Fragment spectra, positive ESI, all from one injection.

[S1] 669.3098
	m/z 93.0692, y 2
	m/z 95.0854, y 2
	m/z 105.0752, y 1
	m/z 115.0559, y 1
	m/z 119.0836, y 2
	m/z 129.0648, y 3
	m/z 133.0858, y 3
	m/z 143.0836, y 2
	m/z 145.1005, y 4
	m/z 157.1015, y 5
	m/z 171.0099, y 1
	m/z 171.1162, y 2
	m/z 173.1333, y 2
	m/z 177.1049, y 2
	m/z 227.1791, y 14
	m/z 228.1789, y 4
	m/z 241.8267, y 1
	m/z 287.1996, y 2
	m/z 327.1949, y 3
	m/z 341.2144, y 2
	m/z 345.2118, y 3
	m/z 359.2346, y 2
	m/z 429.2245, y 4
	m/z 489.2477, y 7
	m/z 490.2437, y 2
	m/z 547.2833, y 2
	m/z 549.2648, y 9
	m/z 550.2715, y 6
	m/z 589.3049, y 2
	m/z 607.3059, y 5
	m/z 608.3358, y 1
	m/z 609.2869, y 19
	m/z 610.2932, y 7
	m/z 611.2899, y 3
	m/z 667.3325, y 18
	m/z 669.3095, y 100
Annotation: Tentative composition C31H50NaO14+. (p = 0.71). Retention time: 5.7 min.
Fragment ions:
93.0692 = C7H9+
95.0854 = C7H11+
133.0858 = C6H13O3+
145.1005 = C11H13+
157.1015 = C12H13+
171.1162 = C13H15+
227.1791 = C17H23+
287.1996 = C19H27O2+
327.1949 = C21H27O3+
341.2144 = C15H33O8+
429.2245 = C23H34NaO6+
489.2477 = C25H38NaO8+ (loss of C6H12O6)
547.2833 = C28H44NaO9+ (loss of C3H6O5)
549.2648 = C27H42NaO10+ (loss of C4H8O4)
550.2715 = C27H43NaO10+•
607.3059 = C30H48NaO11+ (loss of CH2O3)
609.2869 = C29H46NaO12+ (loss of C2H4O2)
669.3095 = C31H50NaO14+ precursor

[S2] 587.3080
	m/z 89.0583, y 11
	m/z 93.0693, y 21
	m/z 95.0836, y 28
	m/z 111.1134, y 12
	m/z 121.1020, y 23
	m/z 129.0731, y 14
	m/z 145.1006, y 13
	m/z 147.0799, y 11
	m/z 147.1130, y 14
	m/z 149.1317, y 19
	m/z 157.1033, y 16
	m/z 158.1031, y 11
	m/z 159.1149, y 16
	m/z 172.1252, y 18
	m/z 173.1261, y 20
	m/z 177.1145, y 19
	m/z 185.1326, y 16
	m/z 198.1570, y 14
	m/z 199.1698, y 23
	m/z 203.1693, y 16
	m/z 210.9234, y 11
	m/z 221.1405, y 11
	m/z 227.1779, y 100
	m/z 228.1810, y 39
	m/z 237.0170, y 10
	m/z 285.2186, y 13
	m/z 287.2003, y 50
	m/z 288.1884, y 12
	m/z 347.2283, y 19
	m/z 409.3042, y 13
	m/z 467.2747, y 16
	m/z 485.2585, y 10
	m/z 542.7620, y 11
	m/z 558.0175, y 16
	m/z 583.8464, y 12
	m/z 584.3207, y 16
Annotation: Tentative composition C29H47O12+. A better scan would help confirm this. Retention time: 5.7 min.

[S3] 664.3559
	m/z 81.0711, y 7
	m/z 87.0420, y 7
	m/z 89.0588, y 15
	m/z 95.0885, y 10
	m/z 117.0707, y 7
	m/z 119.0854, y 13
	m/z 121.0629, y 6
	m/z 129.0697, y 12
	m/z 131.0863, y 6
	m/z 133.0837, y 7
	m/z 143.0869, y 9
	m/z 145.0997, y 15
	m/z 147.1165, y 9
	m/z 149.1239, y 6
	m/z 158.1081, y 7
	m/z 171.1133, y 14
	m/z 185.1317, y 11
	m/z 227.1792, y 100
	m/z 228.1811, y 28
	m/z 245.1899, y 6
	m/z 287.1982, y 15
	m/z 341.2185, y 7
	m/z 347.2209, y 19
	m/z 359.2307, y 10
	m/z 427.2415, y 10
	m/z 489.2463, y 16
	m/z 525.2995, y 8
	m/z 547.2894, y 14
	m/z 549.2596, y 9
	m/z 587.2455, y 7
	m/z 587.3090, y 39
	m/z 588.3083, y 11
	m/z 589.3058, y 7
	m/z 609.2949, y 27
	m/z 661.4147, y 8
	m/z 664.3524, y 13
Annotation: Tentative composition C31H54NO14+. This ion alone may not settle the call. (p = 0.78). Retention time: 5.7 min.
Fragment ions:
89.0588 = C4H9O2+
119.0854 = C9H11+
129.0697 = C10H9+
147.1165 = C11H15+
185.1317 = C14H17+
227.1792 = C17H23+
245.1899 = C17H25O+
287.1982 = C19H27O2+
347.2209 = C21H31O4+
547.2894 = C30H43O9+ (loss of CH11NO5)
609.2949 = C27H47NO14+•
664.3524 = C31H54NO14+ precursor

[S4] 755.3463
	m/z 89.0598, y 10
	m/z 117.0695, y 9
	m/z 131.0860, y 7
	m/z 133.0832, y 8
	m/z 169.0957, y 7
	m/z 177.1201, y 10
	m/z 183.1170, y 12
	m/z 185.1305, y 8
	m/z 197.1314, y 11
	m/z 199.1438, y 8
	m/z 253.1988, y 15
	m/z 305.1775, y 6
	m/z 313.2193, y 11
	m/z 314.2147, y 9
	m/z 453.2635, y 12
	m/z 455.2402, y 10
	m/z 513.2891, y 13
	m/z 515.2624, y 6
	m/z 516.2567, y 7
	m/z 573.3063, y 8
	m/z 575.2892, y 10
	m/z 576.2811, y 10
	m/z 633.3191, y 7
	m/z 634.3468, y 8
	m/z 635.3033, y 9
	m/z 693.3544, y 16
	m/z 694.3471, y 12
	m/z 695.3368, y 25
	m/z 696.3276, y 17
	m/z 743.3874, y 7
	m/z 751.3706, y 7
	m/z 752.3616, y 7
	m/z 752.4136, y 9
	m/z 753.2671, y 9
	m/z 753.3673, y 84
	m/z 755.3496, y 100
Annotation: Tentative composition C35H56NaO16+. This ion alone may not settle the call. Retention time: 5.7 min.

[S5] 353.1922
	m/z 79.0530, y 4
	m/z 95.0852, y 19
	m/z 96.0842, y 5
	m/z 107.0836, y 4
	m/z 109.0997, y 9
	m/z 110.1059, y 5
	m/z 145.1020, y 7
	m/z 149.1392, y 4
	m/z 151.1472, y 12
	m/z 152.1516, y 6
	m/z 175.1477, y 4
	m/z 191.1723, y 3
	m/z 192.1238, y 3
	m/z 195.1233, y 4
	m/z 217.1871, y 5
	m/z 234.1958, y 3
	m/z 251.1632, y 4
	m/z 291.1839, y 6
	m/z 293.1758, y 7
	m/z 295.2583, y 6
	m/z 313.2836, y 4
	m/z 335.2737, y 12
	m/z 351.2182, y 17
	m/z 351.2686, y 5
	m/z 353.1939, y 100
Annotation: Tentative composition C17H30NaO6+. A better scan would help confirm this. Retention time: 5.7 min.

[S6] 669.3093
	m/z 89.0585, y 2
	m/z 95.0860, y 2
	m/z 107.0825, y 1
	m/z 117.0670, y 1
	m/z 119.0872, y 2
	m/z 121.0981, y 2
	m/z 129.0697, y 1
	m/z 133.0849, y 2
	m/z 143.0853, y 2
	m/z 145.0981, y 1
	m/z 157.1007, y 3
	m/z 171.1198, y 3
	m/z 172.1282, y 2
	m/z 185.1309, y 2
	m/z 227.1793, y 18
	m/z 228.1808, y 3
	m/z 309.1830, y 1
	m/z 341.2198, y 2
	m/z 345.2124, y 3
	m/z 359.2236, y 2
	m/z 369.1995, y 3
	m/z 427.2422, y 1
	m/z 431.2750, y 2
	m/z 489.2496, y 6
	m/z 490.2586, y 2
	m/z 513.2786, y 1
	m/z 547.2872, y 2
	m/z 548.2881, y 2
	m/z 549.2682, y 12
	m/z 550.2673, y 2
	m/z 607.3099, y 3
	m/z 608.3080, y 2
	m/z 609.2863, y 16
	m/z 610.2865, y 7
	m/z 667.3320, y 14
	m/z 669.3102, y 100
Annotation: Tentative composition C31H50NaO14+. A better scan would help confirm this. (p = 0.90). Retention time: 5.7 min.
Fragment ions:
95.0860 = C7H11+
129.0697 = C10H9+
133.0849 = C6H13O3+
143.0853 = C11H11+
157.1007 = C12H13+
227.1793 = C17H23+
427.2422 = C24H36NaO5+
431.2750 = C24H40NaO5+
513.2786 = C28H42NaO7+ (loss of C3H8O7)
607.3099 = C30H48NaO11+ (loss of CH2O3)
609.2863 = C29H46NaO12+ (loss of C2H4O2)
669.3102 = C31H50NaO14+ precursor

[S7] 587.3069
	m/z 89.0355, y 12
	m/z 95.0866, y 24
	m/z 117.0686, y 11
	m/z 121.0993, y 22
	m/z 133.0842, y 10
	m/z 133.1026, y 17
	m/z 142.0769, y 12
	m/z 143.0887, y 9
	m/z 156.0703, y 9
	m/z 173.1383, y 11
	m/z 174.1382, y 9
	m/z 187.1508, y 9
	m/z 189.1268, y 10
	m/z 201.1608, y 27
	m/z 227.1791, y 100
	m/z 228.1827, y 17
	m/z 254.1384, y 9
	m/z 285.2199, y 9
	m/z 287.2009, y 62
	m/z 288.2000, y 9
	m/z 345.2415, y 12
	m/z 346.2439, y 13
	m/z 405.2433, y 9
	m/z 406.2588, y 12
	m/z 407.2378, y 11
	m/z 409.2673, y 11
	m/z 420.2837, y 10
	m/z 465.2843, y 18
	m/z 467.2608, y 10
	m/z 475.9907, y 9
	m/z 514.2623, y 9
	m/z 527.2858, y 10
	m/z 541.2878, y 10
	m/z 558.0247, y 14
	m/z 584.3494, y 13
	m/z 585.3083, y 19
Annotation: Tentative composition C29H47O12+. A better scan would help confirm this. Retention time: 5.7 min.

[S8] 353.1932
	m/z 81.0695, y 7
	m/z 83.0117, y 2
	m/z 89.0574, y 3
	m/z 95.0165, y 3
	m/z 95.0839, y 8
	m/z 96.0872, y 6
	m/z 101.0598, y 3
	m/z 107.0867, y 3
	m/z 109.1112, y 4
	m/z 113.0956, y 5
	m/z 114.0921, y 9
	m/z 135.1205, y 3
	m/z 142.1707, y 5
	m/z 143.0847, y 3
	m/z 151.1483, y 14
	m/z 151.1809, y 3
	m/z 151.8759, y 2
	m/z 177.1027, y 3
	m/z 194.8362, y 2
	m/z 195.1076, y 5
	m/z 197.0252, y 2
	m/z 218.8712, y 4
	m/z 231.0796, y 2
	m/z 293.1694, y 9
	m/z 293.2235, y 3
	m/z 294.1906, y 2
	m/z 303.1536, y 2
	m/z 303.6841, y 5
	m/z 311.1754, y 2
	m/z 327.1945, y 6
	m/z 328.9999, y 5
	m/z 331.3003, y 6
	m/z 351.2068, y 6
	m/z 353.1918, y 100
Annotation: Tentative composition C17H30NaO6+. Retention time: 5.7 min.

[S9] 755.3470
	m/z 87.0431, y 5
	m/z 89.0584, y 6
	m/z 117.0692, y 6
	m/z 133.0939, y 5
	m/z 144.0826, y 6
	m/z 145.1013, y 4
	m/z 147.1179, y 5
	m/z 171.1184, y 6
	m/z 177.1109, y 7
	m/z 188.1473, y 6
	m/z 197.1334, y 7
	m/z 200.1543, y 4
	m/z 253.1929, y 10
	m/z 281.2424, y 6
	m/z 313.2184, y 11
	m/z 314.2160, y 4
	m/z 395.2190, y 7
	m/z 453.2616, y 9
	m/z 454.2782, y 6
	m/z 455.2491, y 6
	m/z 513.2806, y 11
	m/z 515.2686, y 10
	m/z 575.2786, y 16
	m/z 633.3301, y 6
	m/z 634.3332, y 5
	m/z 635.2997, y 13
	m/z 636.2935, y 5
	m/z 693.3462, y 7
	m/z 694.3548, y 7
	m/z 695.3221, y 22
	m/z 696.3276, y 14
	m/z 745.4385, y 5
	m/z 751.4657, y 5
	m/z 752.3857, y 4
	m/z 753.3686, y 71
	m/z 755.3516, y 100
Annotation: Precursor loses C2H4O2 to 695.3221. By mass alone: 145.1013 C11H13+, 117.0692 C9H9+, 87.0431 C4H7O2+. No formula scored well. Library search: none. Retention time: 5.7 min.

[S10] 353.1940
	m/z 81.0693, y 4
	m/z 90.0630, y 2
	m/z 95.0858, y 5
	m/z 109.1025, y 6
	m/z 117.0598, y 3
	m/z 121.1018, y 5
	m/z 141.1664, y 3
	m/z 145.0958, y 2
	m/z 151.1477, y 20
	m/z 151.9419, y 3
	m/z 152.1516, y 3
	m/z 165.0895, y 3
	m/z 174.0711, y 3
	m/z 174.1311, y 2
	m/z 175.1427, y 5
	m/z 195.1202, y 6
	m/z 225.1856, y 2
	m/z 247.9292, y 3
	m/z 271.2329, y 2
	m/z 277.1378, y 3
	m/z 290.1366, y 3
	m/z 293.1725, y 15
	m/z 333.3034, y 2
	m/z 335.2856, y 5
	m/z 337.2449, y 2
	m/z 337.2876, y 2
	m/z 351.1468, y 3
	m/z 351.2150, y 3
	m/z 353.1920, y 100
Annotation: Tentative composition C17H30NaO6+. Retention time: 5.7 min.

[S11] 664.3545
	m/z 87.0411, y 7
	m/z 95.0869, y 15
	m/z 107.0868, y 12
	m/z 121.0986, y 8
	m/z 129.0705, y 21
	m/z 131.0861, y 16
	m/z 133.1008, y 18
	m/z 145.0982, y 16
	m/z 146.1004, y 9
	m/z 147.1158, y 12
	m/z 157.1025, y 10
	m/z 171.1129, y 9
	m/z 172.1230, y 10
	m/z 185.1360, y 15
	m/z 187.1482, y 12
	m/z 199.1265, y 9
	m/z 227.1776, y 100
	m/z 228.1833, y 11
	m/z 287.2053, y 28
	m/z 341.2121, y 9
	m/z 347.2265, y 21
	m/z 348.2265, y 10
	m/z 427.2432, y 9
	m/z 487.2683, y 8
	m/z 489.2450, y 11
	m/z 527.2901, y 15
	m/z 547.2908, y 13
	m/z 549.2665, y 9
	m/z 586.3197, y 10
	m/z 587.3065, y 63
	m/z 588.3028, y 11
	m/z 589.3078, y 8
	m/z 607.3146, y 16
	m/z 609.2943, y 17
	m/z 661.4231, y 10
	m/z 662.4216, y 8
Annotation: Tentative composition C31H54NO14+. This ion alone may not settle the call. (p = 0.77). Retention time: 5.7 min.
Fragment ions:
129.0705 = C10H9+
131.0861 = C10H11+
133.1008 = C10H13+
147.1158 = C11H15+
187.1482 = C14H19+
227.1776 = C17H23+
341.2121 = C22H29O3+
487.2683 = C28H39O7+ (loss of C3H15NO7)
547.2908 = C30H43O9+ (loss of CH11NO5)
549.2665 = C29H41O10+ (loss of C2H13NO4)
586.3197 = C29H48NO11+ (loss of C2H6O3)
587.3065 = C29H47O12+ (loss of C2H7NO2)
588.3028 = C28H46NO12+ (loss of C3H8O2)
609.2943 = C27H47NO14+•

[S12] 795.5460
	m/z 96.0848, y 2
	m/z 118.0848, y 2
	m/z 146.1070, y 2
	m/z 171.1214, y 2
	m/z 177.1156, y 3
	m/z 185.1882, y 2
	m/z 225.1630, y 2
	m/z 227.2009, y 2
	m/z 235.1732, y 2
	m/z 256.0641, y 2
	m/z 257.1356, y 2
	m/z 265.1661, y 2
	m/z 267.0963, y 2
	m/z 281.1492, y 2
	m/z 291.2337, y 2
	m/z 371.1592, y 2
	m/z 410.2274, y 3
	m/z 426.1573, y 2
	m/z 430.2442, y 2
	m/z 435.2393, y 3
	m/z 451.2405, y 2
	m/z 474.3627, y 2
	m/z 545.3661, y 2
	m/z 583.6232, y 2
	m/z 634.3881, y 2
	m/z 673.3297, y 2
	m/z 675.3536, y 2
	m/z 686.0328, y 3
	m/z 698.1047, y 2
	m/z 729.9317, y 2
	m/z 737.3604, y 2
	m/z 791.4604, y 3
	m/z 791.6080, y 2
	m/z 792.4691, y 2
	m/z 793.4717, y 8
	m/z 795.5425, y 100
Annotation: Tentative composition C39H80NaO14+. This ion alone may not settle the call. Retention time: 5.8 min.

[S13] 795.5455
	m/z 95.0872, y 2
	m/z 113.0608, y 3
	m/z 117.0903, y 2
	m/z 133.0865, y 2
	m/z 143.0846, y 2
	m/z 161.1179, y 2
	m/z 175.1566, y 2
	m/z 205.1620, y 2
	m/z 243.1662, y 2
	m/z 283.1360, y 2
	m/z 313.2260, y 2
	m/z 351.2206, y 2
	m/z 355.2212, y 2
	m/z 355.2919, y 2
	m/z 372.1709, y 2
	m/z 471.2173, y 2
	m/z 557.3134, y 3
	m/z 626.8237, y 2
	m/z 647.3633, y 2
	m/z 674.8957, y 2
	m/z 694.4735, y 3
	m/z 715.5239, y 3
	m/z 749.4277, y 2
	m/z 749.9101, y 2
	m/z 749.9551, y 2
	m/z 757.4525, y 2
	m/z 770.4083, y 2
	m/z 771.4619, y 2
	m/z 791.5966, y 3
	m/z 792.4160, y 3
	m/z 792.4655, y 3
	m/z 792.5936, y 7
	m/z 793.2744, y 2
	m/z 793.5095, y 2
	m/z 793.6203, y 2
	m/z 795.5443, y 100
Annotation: Tentative composition C39H80NaO14+. This ion alone may not settle the call. Retention time: 5.8 min.

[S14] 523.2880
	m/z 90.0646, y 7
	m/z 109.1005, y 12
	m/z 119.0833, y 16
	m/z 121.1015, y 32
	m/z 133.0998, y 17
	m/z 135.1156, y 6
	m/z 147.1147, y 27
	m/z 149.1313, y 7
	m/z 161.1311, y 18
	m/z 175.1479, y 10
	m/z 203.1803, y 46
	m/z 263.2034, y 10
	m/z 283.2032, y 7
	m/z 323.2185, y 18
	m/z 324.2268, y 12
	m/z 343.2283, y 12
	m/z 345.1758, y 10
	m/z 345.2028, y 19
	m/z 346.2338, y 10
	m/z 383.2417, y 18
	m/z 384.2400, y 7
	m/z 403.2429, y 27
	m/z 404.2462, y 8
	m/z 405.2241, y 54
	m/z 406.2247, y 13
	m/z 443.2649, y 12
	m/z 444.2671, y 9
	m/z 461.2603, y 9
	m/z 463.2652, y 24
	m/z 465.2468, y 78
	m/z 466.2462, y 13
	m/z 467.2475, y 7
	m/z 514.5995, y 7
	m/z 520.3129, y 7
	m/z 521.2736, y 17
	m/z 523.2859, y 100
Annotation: Tentative composition C26H44NaO9+. A better scan would help confirm this. (p = 0.81). Retention time: 5.8 min.
Fragment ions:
109.1005 = C8H13+
121.1015 = C9H13+
135.1156 = C10H15+
149.1313 = C11H17+
175.1479 = C13H19+
283.2032 = C18H28NaO+
323.2185 = C17H32NaO4+
345.2028 = C19H30NaO4+ (loss of C7H14O5)
403.2429 = C22H36NaO5+ (loss of C4H8O4)
443.2649 = C23H39O8+ (loss of C3H5NaO)
463.2652 = C24H40NaO7+ (loss of C2H4O2)
523.2859 = C26H44NaO9+ precursor

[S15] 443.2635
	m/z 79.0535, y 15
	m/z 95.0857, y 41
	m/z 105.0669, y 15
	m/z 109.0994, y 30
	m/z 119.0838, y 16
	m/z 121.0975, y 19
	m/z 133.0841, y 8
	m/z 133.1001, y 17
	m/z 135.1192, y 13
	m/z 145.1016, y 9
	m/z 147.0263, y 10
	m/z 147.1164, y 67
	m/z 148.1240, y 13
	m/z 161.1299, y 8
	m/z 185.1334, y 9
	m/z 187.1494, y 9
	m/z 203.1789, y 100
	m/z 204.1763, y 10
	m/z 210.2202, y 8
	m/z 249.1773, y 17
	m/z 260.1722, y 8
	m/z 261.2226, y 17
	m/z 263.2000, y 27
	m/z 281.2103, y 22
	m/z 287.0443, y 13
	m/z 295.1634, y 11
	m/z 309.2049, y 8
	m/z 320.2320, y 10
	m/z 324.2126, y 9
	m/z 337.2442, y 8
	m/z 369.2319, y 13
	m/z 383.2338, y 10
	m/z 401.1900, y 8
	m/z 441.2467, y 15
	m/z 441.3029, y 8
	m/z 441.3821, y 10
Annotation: Tentative composition C23H39O8+. (p = 0.90). Retention time: 5.8 min.
Fragment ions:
79.0535 = C6H7+
95.0857 = C7H11+
133.1001 = C10H13+
145.1016 = C11H13+
147.1164 = C11H15+
148.1240 = C11H16+•
203.1789 = C15H23+
263.2000 = C17H27O2+ (loss of C6H12O6)
281.2103 = C17H29O3+ (loss of C6H10O5)
309.2049 = C18H29O4+ (loss of C5H10O4)
Structure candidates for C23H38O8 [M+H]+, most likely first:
0.15 Cochliobolin E, CC(=O)OCC1C2C(COC3OC(CO)C(O)C(O)C3O)=C(C)C1(C)CCC2C(C)C
0.05 CC(=O)OCC1OC(OC2C(C(C)C)CCC(C)=CCCC3(C)OC23)C(O)C(O)C1O
0.80 none of these

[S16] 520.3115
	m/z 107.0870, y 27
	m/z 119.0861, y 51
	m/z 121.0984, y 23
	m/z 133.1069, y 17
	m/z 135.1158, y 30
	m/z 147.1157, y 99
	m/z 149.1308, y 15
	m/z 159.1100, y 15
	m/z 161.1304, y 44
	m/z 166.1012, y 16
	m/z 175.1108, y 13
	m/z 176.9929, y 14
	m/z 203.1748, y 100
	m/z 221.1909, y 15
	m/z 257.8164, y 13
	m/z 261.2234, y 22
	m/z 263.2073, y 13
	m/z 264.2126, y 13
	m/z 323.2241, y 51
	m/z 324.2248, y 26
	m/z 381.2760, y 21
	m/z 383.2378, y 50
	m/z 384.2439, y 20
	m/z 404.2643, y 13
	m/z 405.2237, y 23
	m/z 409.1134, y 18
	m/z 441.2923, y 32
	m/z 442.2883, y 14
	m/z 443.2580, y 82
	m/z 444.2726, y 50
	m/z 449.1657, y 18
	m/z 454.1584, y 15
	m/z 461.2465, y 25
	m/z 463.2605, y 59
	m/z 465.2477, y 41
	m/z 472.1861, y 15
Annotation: Ion formula C25H46NO10+; adduct and structure open. A better scan would help confirm this. Some main peaks are unassigned, so the spectrum may be mixed. Retention time: 5.8 min.

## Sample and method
Species: Homo sapiens
Instrument: maXis impact HD
Sample: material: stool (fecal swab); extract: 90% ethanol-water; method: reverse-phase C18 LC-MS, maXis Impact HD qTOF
Data set: American Gut Phase 1 - Metabolomics
Accession: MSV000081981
